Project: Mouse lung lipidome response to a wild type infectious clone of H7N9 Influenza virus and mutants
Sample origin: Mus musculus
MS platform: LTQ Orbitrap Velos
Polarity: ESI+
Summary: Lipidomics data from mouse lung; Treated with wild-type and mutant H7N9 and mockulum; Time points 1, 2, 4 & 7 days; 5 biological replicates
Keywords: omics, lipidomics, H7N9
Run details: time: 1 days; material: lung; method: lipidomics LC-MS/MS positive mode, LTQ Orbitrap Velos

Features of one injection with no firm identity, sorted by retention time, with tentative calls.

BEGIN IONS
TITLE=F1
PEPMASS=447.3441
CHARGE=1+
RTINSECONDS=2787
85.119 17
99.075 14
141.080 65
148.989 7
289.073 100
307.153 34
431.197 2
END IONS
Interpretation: Ion formula probably C28H47O4+. Some main peaks are unassigned, so the spectrum may be mixed.

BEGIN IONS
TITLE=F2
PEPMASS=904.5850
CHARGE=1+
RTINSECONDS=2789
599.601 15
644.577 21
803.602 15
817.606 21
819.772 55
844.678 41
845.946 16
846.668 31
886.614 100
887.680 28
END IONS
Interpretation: Ion formula probably C47H87NO13P+. Some main peaks are unassigned, so the spectrum may be mixed.

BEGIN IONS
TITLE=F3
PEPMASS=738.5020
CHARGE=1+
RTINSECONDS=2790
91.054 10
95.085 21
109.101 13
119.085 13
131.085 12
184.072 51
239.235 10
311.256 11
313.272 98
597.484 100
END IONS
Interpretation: Composition C41H73NO8P+; not identified further. Class: Glycerophospholipids. Confidence 1.00.
Peak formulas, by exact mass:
  91.054: C7H7+
  95.085: C7H11+
  109.101: C8H13+
  119.085: C9H11+
  131.085: C10H11+
  184.072: C5H15NO4P+
  239.235: C16H31O+
  311.256: C19H35O3+
  313.272: C19H37O3+

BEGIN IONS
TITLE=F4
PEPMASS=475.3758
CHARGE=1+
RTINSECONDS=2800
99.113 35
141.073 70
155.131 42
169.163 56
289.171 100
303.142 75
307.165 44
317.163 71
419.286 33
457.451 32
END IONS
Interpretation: Ion formula probably C30H51O4+. A better scan would help confirm this. Some main peaks are unassigned, so the spectrum may be mixed.

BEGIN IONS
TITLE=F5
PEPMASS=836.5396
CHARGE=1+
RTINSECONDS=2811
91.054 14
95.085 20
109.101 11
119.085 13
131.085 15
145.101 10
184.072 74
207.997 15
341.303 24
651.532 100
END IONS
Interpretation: A weak lead: PS 40:6, C46H78NO10P, [M+H]+. Confidence 0.69.
Peak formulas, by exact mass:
  91.054: C7H7+
  95.085: C7H11+
  109.101: C8H13+
  119.085: C9H11+
  131.085: C10H11+
  145.101: C11H13+
  184.072: C5H15NO4P+
  341.303: C21H41O3+

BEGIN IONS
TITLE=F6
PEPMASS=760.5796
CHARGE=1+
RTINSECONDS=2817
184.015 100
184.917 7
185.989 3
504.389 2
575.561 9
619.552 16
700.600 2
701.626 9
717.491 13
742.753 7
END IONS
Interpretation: Likely the lipid PC 34:1 (C42H82NO8P, [M+H]+). Confidence 0.73.
Peak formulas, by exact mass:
  184.015: C7H7NO3P+

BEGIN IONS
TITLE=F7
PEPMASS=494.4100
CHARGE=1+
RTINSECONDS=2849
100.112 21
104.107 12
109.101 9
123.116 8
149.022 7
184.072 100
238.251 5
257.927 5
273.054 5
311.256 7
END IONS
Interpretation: Fragments with one fitting formula: 123.116 C9H15+, 109.101 C8H13+, 104.107 C5H14NO+, 100.112 C6H14N+. Formula: undetermined. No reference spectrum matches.

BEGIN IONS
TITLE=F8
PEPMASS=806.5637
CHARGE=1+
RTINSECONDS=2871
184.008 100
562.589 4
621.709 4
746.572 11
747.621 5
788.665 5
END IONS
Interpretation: Ion formula probably C46H81NO8P+. Another ion of the same compound would help confirm this.

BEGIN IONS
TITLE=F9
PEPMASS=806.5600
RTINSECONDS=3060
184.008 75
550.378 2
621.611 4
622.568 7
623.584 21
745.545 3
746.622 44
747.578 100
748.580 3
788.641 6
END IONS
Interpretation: Ion formula probably C46H81NO8P+. A better scan would help confirm this.

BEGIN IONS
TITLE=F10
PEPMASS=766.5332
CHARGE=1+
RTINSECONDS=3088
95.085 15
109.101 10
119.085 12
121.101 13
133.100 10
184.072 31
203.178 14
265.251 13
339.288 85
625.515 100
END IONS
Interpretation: Composition C43H77NO8P+; not identified further. Class: Glycerophospholipids. Confidence 1.00.
Peak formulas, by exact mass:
  95.085: C7H11+
  109.101: C8H13+
  119.085: C9H11+
  121.101: C9H13+
  133.100: C10H13+
  184.072: C5H15NO4P+
  203.178: C15H23+
  265.251: C18H33O+
  339.288: C21H39O3+

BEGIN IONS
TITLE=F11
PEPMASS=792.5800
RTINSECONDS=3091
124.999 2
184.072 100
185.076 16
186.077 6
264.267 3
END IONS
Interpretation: C46H83NO7P+; most likely C46H82NO7P as [M+H]+. No structure assigned. Class: Glycerophospholipids. Confidence 0.88.
Peak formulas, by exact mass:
  184.072: C5H15NO4P+

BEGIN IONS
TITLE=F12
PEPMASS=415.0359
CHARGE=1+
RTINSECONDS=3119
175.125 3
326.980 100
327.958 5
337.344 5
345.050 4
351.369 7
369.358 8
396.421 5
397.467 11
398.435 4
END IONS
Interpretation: Likely inorganic or metal-containing ion. A better scan would help confirm this. Confidence 0.77.

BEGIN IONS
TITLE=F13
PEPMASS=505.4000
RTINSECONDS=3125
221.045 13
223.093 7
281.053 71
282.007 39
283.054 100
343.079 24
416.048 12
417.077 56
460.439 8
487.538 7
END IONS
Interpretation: Likely siloxane background ion. A better scan would help confirm this. Confidence 0.87.

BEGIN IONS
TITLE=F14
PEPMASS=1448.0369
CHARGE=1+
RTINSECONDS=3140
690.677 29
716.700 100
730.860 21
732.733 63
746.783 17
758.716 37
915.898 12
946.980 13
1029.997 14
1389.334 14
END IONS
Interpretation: Ion formula probably C82H149N2O14P2+. Another ion of the same compound would help confirm this. Some main peaks are unassigned, so the spectrum may be mixed.

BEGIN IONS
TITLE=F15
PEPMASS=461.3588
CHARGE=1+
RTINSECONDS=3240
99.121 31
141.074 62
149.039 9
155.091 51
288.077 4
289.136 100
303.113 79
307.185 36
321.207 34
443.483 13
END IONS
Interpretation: Ion formula probably C29H49O4+. A better scan would help confirm this. Some main peaks are unassigned, so the spectrum may be mixed.

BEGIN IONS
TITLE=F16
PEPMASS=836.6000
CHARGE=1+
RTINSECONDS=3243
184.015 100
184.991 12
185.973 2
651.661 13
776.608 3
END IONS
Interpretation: Ion formula probably C48H85NO8P+. What was isolated is the M+2 isotope of that ion. Confidence 0.52.

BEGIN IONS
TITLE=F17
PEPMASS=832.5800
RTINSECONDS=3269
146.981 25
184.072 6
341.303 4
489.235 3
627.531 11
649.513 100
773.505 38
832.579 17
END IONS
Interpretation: C46H84NNaO8P+; most likely C46H84NO8P as [M+Na]+. No structure assigned. Class: Glycerophospholipids. Confidence 0.79.
Peak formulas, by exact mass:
  146.981: C2H5NaO4P+
  773.505: C43H75NaO8P+ (loss of C3H9N)
  832.579: C46H84NNaO8P+ (precursor)

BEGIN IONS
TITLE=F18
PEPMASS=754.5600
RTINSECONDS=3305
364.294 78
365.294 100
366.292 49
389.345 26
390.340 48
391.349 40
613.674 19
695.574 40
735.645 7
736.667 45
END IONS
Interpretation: Candidate ion formulas, none certain: C43H82NO5P2+ (score 0.13, explains 67%). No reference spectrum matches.

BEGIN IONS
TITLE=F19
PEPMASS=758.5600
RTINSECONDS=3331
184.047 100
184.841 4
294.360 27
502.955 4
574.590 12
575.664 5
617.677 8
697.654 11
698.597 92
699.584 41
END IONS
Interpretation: Ion formula probably C40H82NNaO8P+. Another ion of the same compound would help confirm this.

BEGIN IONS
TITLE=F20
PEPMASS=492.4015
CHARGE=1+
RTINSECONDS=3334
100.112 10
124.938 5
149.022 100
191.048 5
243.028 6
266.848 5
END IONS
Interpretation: Ion formula probably C30H54NO4+. Confidence 0.69.
Peak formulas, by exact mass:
  100.112: C6H14N+
  149.022: C8H5O3+

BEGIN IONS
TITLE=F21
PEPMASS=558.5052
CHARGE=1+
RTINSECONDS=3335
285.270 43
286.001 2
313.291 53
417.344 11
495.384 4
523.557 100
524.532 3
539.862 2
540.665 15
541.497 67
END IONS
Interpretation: Ion formula probably C33H68NO5+. A better scan would help confirm this. Some main peaks are unassigned, so the spectrum may be mixed.

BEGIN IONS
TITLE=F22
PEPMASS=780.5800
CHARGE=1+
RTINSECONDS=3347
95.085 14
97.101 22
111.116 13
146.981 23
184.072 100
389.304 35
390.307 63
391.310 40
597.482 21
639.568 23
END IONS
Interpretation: Fragments with one fitting formula: 111.116 C8H15+, 97.101 C7H13+, 95.085 C7H11+. Formula: undetermined. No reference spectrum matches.

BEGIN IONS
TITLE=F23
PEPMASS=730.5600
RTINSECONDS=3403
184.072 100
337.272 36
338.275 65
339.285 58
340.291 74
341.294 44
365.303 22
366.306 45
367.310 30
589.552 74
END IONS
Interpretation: Ion formula probably C41H79NO7P+. What was isolated is the M+2 isotope of that ion. Confidence 0.52.

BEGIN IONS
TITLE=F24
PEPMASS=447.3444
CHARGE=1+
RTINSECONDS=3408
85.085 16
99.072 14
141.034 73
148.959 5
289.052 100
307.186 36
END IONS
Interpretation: C28H47O4+; most likely C28H46O4 as [M+H]+. No structure assigned. Some main peaks are unassigned, so the spectrum may be mixed.

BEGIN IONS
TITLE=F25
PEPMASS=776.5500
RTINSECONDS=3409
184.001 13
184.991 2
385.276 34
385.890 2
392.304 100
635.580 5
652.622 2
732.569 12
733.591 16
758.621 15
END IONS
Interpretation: Ion formula probably C45H79NO7P+. A better scan would help confirm this. Confidence 0.65.
Peak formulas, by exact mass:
  385.276: C28H35N+•
  732.569: C44H79NO5P+ (loss of CO2)

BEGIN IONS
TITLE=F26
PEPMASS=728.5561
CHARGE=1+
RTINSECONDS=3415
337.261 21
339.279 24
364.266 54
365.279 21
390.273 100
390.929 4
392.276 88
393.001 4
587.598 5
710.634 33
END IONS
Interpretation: Ion formula probably C41H79NO7P+.

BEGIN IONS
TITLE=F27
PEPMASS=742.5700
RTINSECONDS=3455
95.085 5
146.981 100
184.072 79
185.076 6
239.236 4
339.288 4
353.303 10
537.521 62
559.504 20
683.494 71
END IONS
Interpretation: Ion formula probably C40H82NNaO7P+. Class: Glycerophospholipids. Confidence 0.71.
Peak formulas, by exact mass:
  95.085: C7H11+
  146.981: C2H5NaO4P+
  239.236: C16H31O+
  339.288: C21H39O3+
  353.303: C22H41O3+
  537.521: C35H69O3+
  683.494: C37H73NaO7P+ (loss of C3H9N)

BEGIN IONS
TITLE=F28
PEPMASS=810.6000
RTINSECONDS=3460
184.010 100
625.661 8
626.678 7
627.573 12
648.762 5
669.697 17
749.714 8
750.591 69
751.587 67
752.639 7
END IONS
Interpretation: Composition C46H85NO8P+; not identified further. Class: Glycerophospholipids. Confidence 0.92.
Peak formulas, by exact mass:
  625.661: C45H85+
  627.573: C45H73N+•
  750.591: C45H83O6P+•
  751.587: C44H82NO6P+•

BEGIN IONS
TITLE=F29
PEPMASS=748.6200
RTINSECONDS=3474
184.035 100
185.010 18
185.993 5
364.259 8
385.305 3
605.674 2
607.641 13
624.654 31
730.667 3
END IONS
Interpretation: Candidate ion formulas, none certain: C42H87NO7P+ (score 0.11, explains 63%). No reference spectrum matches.

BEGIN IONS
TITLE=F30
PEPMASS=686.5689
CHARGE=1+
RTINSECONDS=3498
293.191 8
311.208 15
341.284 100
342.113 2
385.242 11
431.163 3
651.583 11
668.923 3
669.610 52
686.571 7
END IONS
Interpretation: Ion formula probably C43H76NO5+.
Peak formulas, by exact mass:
  311.208: C17H29NO4+•
  341.284: C24H37O+
  686.571: C43H76NO5+ (precursor)

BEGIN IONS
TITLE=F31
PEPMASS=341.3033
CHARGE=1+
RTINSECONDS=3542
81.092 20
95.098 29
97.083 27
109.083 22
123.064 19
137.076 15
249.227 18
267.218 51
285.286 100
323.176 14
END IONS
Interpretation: Composition C21H41O3+; not identified further. A better scan would help confirm this. Some main peaks are unassigned, so the spectrum may be mixed.

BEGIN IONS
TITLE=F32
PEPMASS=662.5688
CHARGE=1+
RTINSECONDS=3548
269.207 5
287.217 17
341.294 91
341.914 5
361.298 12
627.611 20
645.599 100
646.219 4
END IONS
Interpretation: Composition C41H76NO5+; not identified further. A better scan would help confirm this. Some main peaks are unassigned, so the spectrum may be mixed.

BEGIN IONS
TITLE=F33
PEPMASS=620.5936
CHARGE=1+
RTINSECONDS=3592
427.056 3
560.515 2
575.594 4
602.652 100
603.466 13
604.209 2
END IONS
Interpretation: Ion formula probably C40H78NO3+. Another ion of the same compound would help confirm this. Some main peaks are unassigned, so the spectrum may be mixed.

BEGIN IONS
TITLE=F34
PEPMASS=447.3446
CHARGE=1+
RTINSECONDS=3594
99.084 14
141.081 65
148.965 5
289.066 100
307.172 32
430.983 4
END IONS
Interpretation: Ion formula probably C28H47O4+. Some main peaks are unassigned, so the spectrum may be mixed.
